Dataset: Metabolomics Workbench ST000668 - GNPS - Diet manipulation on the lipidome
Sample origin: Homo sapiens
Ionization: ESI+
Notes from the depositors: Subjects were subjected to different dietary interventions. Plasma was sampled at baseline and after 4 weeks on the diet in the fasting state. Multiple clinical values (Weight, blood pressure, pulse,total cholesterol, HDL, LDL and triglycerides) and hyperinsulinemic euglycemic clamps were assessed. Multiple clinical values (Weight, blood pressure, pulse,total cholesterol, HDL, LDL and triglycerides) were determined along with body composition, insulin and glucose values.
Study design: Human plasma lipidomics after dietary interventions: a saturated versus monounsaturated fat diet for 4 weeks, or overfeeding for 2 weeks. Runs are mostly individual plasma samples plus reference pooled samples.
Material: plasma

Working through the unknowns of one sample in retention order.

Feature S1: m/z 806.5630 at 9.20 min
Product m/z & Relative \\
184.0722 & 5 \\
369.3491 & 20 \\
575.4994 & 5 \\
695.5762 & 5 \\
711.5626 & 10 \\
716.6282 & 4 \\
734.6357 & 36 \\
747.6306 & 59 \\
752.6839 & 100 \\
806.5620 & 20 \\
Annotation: Best ion formula, uncertain: C46H81NO8P+. A better scan would help confirm this. Much of the strong signal is not assigned to this ion.

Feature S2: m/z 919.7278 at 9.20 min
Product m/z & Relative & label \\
369.3484 & 3 &  \\
575.4971 & 2 & C35H68NaO4+ \\
711.5639 & 3 &  \\
734.6357 & 8 &  \\
747.6334 & 12 &  \\
752.6859 & 20 &  \\
806.5602 & 9 &  \\
806.6862 & 1 &  \\
856.7415 & 1 &  \\
919.7305 & 100 & C57H100NaO7+ (precursor) \\
Annotation: Best ion formula, uncertain: C57H100NaO7+.

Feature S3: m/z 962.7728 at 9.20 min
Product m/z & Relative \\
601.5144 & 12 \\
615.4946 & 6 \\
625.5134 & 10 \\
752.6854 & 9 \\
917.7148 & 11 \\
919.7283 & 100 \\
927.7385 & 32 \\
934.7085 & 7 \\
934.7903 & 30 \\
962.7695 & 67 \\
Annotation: Mass differences fit H2O + NH3 to 927.7385, C2H7N to 917.7148.

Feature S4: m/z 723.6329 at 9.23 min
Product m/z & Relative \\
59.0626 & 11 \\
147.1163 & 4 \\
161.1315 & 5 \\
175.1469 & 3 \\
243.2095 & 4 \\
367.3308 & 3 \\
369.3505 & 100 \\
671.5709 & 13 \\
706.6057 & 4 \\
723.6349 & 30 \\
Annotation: Ranked ion formulas (unconfirmed): C42H83N4O5+ 0.18. Small ions: 161.1315 C12H17+.

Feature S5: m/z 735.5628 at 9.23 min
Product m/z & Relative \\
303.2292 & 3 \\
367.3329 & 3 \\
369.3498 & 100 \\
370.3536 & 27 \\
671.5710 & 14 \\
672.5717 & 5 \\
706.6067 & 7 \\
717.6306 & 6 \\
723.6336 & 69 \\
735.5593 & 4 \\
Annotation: Tentatively the lipid CE 22:6;O (C49H76O3, [M+Na]+).

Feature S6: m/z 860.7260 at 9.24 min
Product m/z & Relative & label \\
587.4633 & 14 & C37H63O5+ \\
615.4928 & 16 &  \\
723.6349 & 18 &  \\
735.5607 & 16 &  \\
735.6417 & 50 &  \\
776.6843 & 100 & C49H92O6+• \\
790.6239 & 16 &  \\
790.6911 & 28 & C49H92NO6+ \\
843.6998 & 63 &  \\
860.7255 & 53 & C53H98NO7+ (precursor) \\
Annotation: Best ion formula, uncertain: C53H98NO7+. A better scan would help confirm this. (p = 0.76)

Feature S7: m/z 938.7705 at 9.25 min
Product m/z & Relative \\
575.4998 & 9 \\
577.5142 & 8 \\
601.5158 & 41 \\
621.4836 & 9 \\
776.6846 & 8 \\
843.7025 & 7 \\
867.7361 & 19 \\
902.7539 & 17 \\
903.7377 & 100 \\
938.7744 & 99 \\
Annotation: Mass differences fit H2O + NH3 to 903.7377, 2 H2O to 902.7539.

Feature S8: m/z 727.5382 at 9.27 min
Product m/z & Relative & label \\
147.1161 & 4 &  \\
161.1318 & 4 &  \\
175.1472 & 2 &  \\
243.2100 & 3 &  \\
287.2687 & 2 &  \\
367.3334 & 14 & C27H43+ \\
369.3490 & 100 & C27H45+ \\
647.5709 & 11 & C45H75O2+ \\
682.6190 & 11 &  \\
727.5334 & 4 & C47H76KO3+ (precursor) \\
Annotation: Tentatively the lipid CE 20:4;O (C47H76O3, [M+K]+). This ion alone may not settle the call. (p = 0.55)

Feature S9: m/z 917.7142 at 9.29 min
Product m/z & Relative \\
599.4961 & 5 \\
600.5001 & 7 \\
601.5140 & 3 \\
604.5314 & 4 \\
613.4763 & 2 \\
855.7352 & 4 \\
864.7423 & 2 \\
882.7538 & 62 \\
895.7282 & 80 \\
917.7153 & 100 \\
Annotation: The ion is C57H98NaO7+. This ion alone may not settle the call. Much of the strong signal is not assigned to this ion.

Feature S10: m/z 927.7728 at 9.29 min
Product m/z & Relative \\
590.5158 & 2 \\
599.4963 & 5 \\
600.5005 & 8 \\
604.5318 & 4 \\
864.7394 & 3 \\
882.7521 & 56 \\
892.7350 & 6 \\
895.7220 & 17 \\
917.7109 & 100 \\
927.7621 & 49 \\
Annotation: Best ion formula, uncertain: C57H103N2O7+. This ion alone may not settle the call.

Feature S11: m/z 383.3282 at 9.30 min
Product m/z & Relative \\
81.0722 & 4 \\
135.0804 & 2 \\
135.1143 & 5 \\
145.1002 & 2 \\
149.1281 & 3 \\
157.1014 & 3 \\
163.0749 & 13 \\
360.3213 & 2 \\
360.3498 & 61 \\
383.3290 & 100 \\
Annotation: The ion is C27H43O+. A better scan would help confirm this.

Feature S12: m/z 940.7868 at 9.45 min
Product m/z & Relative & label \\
285.2208 & 4 &  \\
577.5152 & 10 & C37H69O4+ \\
603.5315 & 51 & C39H71O4+ \\
623.4991 & 11 & C41H67O4+ \\
649.5141 & 6 &  \\
881.7504 & 4 &  \\
884.7628 & 5 & C56H102NO6+ \\
905.7540 & 100 & C59H101O6+ \\
919.7301 & 48 &  \\
940.7898 & 91 & C59H106NO7+ (precursor) \\
Annotation: Best ion formula, uncertain: C59H106NO7+.

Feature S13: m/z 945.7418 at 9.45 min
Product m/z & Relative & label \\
577.5151 & 3 &  \\
603.5297 & 15 &  \\
623.4992 & 3 &  \\
649.5132 & 2 & C41H70NaO4+ \\
882.7552 & 2 &  \\
905.7517 & 30 &  \\
910.7841 & 2 &  \\
919.7280 & 2 &  \\
940.7877 & 18 &  \\
945.7457 & 100 & C59H102NaO7+ (precursor) \\
Annotation: Best ion formula, uncertain: C59H102NaO7+.

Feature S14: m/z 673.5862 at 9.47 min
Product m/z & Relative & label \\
121.1007 & 3 &  \\
135.1158 & 7 & C10H15+ \\
147.1152 & 9 &  \\
149.1310 & 4 &  \\
161.1319 & 9 & C12H17+ \\
175.1517 & 4 &  \\
305.2463 & 8 & C20H33O2+ \\
367.3337 & 15 & C27H43+ \\
369.3500 & 100 & C27H45+ \\
673.5886 & 59 & C47H77O2+ (precursor) \\
Annotation: Tentatively the lipid CE 20:4 (C47H76O2, [M+H]+). A better scan would help confirm this. (p = 0.69)

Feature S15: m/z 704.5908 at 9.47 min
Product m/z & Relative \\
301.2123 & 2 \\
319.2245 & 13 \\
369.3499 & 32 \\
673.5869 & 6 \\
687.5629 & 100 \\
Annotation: Ranked ion formulas (unconfirmed): C42H78N3O5+ 0.45.

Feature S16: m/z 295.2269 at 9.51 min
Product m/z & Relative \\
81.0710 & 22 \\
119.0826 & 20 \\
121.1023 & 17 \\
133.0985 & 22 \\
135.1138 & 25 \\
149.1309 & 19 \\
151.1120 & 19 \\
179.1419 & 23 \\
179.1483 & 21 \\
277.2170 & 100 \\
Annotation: Best ion formula, uncertain: C18H31O3+. A better scan would help confirm this.

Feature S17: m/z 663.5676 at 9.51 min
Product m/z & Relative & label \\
147.1160 & 2 &  \\
161.1312 & 2 &  \\
179.1423 & 3 &  \\
277.2151 & 13 & C18H29O2+ \\
295.2261 & 30 & C18H31O3+ \\
369.3503 & 100 & C27H45+ \\
663.5673 & 23 & C45H75O3+ (precursor) \\
Annotation: Likely formula C45H74O3 ([M+H]+, ion C45H75O3+). Class: Steroids and steroid derivatives. (p = 1.00).
Structure candidates for C45H74O3 [M+H]+, most likely first: CCCCCc1oc(CCCCCCC(=O)OC2CCC3(C)C(=CCC4C3CCC3(C)C(C(C)CCCC(C)C)CCC43)C2)c(C)c1C (0.14); not listed (0.86)

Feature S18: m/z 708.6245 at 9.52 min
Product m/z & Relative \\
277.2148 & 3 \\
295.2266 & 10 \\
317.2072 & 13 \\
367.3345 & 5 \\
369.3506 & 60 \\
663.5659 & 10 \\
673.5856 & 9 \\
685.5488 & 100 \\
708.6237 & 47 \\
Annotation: Likely formula C47H78O3 ([M+NH4]+, ion C47H82NO3+).

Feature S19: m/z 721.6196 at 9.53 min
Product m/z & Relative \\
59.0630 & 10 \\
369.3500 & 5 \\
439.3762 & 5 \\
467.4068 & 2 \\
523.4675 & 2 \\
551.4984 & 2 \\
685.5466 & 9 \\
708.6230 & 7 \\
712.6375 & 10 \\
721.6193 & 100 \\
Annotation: Best ion formula, uncertain: C47H81N2O3+. This ion alone may not settle the call.

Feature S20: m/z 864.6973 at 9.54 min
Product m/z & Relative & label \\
467.4045 & 10 &  \\
519.4354 & 13 &  \\
547.4675 & 11 & C35H63O4+ \\
551.4974 & 16 &  \\
565.4778 & 24 & C35H65O5+ \\
577.5143 & 16 & C37H69O4+ \\
591.4933 & 47 & C37H67O5+ \\
722.6184 & 15 & C48H82O4+• \\
764.6735 & 100 & C47H90NO6+ \\
847.7263 & 15 &  \\
Annotation: Best ion formula, uncertain: C55H94NO6+. A better scan would help confirm this. (p = 0.58)

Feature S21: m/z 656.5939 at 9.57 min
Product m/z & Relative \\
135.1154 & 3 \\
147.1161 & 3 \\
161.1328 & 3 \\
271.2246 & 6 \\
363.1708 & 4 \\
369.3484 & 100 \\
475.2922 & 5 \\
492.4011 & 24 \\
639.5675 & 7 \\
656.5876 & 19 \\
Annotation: Likely formula C43H74O3 ([M+NH4]+, ion C43H78NO3+).

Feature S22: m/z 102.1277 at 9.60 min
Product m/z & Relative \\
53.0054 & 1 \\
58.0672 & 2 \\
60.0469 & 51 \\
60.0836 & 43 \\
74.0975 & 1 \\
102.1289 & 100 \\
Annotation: Best ion formula, uncertain: C6H16N+.

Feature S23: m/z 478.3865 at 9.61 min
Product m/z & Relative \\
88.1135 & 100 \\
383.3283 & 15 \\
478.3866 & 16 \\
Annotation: Best ion formula, uncertain: C29H52NO4+.

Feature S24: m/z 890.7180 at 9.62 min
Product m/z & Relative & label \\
545.4529 & 15 & C35H61O4+ \\
547.4685 & 9 & C35H63O4+ \\
577.5151 & 26 & C37H69O4+ \\
591.4946 & 41 & C37H67O5+ \\
595.4682 & 12 & C39H63O4+ \\
603.5295 & 11 &  \\
617.5089 & 43 & C39H69O5+ \\
823.6742 & 11 & C53H91O6+ \\
840.7011 & 100 & C53H94NO6+ \\
873.7435 & 27 &  \\
Annotation: Best ion formula, uncertain: C57H96NO6+. (p = 0.89)

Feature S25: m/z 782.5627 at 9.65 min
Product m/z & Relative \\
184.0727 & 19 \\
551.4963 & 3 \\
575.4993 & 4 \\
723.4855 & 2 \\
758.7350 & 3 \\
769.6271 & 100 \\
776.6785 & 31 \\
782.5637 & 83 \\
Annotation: Best ion formula, uncertain: C44H81NO8P+. A better scan would help confirm this. Much of the strong signal is not assigned to this ion.

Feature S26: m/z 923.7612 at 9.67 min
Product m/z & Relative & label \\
523.4693 & 12 &  \\
575.4977 & 6 & C35H68NaO4+ \\
577.5138 & 4 & C35H70NaO4+ \\
603.5317 & 3 &  \\
786.5957 & 19 &  \\
805.6935 & 8 &  \\
817.6890 & 2 &  \\
834.5953 & 11 &  \\
834.7234 & 32 &  \\
923.7611 & 100 & C57H104NaO7+ (precursor) \\
Annotation: Best ion formula, uncertain: C57H104NaO7+.

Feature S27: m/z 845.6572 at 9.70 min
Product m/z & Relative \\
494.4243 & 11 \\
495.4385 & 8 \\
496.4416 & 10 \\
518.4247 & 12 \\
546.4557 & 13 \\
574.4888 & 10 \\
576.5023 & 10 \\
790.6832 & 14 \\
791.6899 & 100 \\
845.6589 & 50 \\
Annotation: Best ion formula, uncertain: C53H90NaO6+. This ion alone may not settle the call. Much of the strong signal is not assigned to this ion.

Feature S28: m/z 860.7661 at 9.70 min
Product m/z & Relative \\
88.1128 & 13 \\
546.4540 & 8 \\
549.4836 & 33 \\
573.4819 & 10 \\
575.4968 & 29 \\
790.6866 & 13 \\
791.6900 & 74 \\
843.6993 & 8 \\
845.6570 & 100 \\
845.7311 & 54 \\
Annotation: Best ion formula, uncertain: C54H102NO6+. Much of the strong signal is not assigned to this ion.

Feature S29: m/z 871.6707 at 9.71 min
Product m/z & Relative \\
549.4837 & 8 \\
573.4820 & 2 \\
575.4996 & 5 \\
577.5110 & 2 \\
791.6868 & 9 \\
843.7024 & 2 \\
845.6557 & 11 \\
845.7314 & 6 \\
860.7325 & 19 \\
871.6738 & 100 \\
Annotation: Best ion formula, uncertain: C55H92NaO6+. This ion alone may not settle the call.

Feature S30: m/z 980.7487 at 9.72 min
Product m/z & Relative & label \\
291.2292 & 8 & C17H32NaO2+ \\
655.4880 & 10 &  \\
787.5952 & 5 &  \\
845.6534 & 4 &  \\
860.7335 & 5 & C53H98NO7+ \\
871.6697 & 100 &  \\
874.6837 & 35 &  \\
874.7725 & 12 &  \\
963.7209 & 85 & C58H100NaO9+ \\
980.7562 & 39 & C58H103NNaO9+ (precursor) \\
Annotation: Best ion formula, uncertain: C58H103NNaO9+. This ion alone may not settle the call. (p = 0.55)
